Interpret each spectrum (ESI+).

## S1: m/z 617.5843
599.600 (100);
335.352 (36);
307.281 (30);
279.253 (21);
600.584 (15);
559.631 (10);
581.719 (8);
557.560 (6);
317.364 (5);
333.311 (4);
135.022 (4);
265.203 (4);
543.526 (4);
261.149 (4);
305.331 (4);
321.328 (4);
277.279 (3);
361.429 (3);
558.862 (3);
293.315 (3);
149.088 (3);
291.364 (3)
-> Best ion formula, uncertain: C41H77O3+. This scan alone may not settle the call. Much of the strong signal is not assigned to this ion. It comes off at 3790 s.

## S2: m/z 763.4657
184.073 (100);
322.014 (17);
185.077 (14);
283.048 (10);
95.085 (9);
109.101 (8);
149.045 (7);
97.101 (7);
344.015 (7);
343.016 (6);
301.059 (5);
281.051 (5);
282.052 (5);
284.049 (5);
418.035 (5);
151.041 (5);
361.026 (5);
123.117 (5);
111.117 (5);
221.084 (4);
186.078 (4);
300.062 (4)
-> Fragments with one fitting formula: 109.101 C8H13+, 97.101 C7H13+, 95.085 C7H11+. It comes off at 3812 s.

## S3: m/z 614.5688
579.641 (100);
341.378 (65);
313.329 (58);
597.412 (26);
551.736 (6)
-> The ion is C37H76NO5+. This scan alone may not settle the call. Much of the strong signal is not assigned to this ion. It comes off at 3802 s.

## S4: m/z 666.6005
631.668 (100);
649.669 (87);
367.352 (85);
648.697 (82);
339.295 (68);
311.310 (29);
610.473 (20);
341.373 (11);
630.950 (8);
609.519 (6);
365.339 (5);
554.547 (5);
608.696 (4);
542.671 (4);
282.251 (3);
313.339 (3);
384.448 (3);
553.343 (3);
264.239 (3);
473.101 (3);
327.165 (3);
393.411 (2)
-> Best ion formula, uncertain: C41H80NO5+. Much of the strong signal is not assigned to this ion. It comes off at 3830 s.

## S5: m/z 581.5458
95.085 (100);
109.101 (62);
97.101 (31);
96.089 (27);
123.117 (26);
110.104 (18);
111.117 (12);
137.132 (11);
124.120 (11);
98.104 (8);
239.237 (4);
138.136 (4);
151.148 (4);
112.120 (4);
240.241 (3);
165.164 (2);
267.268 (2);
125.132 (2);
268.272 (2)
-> Fragments with one fitting formula: 137.132 C10H17+, 123.117 C9H15+, 111.117 C8H15+, 109.101 C8H13+, 97.101 C7H13+, 95.085 C7H11+. Formula candidates: C37H73O4+ (score 0.19, explains 65%). It comes off at 3814 s.

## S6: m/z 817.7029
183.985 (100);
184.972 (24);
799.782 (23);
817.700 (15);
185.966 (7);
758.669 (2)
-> Best ion formula, uncertain: C47H96N2O6P+. What was isolated is the M+2 isotope of that ion. It comes off at 3851 s.

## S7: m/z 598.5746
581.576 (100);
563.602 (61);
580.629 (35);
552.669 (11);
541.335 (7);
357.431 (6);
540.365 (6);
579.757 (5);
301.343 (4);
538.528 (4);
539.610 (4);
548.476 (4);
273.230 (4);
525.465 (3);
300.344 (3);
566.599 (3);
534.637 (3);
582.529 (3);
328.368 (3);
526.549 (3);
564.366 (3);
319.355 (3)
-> Best ion formula, uncertain: C37H76NO4+. It comes off at 3845 s.

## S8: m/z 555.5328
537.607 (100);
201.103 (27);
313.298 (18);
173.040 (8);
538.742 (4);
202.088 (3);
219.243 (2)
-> Best ion formula, uncertain: C35H71O4+. This scan alone may not settle the call. Much of the strong signal is not assigned to this ion. It comes off at 3805 s.

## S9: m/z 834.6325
474.444 (100);
361.330 (14) "C21H45O4+";
816.729 (11);
693.739 (4)
-> Best ion formula, uncertain: C49H89NO7P+. This scan alone may not settle the call. Confidence 0.73. It comes off at 3807 s.

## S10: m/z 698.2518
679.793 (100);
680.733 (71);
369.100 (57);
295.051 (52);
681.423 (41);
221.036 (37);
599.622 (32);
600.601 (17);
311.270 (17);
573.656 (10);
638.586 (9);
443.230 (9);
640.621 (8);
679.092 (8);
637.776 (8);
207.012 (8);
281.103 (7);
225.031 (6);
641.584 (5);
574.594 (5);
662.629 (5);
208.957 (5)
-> Likely siloxane background ion. This scan alone may not settle the call. Confidence 0.93. It comes off at 3848 s.

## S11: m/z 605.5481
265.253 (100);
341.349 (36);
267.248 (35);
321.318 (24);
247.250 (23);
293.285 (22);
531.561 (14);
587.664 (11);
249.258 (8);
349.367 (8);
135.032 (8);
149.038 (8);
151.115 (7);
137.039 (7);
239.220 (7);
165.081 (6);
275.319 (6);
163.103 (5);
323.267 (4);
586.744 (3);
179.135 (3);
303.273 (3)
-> Best ion formula, uncertain: C39H73O4+. It comes off at 3816 s.

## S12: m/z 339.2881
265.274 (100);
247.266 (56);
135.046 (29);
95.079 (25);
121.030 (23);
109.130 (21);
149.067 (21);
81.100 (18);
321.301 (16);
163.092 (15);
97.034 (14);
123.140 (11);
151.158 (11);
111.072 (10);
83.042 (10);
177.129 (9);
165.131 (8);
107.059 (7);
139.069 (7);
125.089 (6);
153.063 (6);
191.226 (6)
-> Best ion formula, uncertain: C21H39O3+. This scan alone may not settle the call. Much of the strong signal is not assigned to this ion. It comes off at 3823 s.

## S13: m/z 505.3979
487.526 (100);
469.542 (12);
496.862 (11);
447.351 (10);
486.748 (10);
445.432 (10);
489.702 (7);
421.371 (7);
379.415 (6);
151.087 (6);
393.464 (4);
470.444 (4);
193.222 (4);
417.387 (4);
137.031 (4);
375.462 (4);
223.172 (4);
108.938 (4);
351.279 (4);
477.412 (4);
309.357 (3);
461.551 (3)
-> Best ion formula, uncertain: C30H53N2O4+. This scan alone may not settle the call. It comes off at 3795 s.

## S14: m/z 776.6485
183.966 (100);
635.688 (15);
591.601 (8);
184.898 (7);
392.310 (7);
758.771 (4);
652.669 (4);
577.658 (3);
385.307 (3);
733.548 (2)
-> Best ion formula, uncertain: C44H91NO7P+. This scan alone may not settle the call. Much of the strong signal is not assigned to this ion. It comes off at 3842 s.

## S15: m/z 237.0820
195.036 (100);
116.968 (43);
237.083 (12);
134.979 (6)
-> Likely calcium adduct ion: CaC8H21O3S+. Confidence 0.93. It comes off at 3826 s.

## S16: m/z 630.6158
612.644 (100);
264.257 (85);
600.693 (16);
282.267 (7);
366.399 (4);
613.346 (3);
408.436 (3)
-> Best ion formula, uncertain: C42H80NO2+. This scan alone may not settle the call. Much of the strong signal is not assigned to this ion. It comes off at 3829 s.

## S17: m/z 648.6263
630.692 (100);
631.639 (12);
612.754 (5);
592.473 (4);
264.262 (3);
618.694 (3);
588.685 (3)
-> Best ion formula, uncertain: C42H82NO3+. Much of the strong signal is not assigned to this ion. It comes off at 3836 s.

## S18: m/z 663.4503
495.266 (100) "C30H40O4P+";
95.085 (83) "C7H11+";
551.328 (76) "C34H48O4P+";
109.101 (58) "C8H13+";
97.101 (47) "C7H13+";
607.392 (37) "C38H56O4P+ (C4H8 lost)";
135.117 (35) "C10H15+";
265.253 (33) "C18H33O+";
111.117 (30) "C8H15+";
121.101 (29) "C9H13+";
123.117 (29) "C9H15+";
266.284 (28);
266.257 (21);
110.105 (17);
96.089 (17);
137.132 (14) "C10H17+";
645.641 (14);
267.288 (12);
136.120 (11);
122.105 (10);
149.132 (10) "C11H17+";
124.120 (10)
-> Ion C42H64O4P+, likely [M+H]+ of C42H63O4P; structure open. This scan alone may not settle the call. Confidence 0.89. It comes off at 3845 s.
Structure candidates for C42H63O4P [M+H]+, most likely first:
- Tris(2,4-di-tert-butylphenyl)phosphate, CC(C)(C)c1ccc(OP(=O)(Oc2ccc(C(C)(C)C)cc2C(C)(C)C)Oc2ccc(C(C)(C)C)cc2C(C)(C)C)c(C(C)(C)C)c1 0.10
- not listed 0.90

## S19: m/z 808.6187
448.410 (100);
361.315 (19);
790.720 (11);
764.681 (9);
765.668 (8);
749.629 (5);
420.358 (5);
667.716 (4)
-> The ion is C47H87NO7P+. This scan alone may not settle the call. It comes off at 3824 s.

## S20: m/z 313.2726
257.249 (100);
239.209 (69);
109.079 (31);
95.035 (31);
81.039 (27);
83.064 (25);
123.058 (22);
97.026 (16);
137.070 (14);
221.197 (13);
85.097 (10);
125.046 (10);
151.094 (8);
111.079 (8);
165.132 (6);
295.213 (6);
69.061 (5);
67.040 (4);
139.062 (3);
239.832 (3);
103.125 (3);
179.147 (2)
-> Best ion formula, uncertain: C19H37O3+. Much of the strong signal is not assigned to this ion. It comes off at 3801 s.

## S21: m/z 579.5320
579.534 (100) "C37H71O4+ precursor";
95.085 (31) "C7H11+";
109.101 (24) "C8H13+";
123.117 (15) "C9H15+";
97.101 (14) "C7H13+";
239.237 (13) "C16H31O+";
137.133 (8) "C10H17+";
267.268 (8) "C18H35O+";
111.117 (7) "C8H15+";
151.148 (4) "C11H19+";
125.132 (3) "C9H17+";
221.227 (2) "C16H29+";
249.258 (2) "C18H33+";
165.164 (2) "C12H21+";
96.089 (2);
240.240 (1);
110.104 (1);
268.272 (1);
179.180 (1);
124.120 (1);
98.104 (1);
139.148 (1)
-> Best ion formula, uncertain: C37H71O4+. It comes off at 3803 s.

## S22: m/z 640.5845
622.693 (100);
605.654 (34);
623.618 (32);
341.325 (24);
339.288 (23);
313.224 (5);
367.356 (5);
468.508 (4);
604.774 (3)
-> Best ion formula, uncertain: C39H78NO5+. Much of the strong signal is not assigned to this ion. It comes off at 3813 s.

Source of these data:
Organism: Homo sapiens
MS platform: LTQ Orbitrap Velos
This injection: treatment: MERS-CoV expressing RFP infection; method: lipidomics, positive mode; time: 0 hours; material: Calu-3 2B4 cells
Title: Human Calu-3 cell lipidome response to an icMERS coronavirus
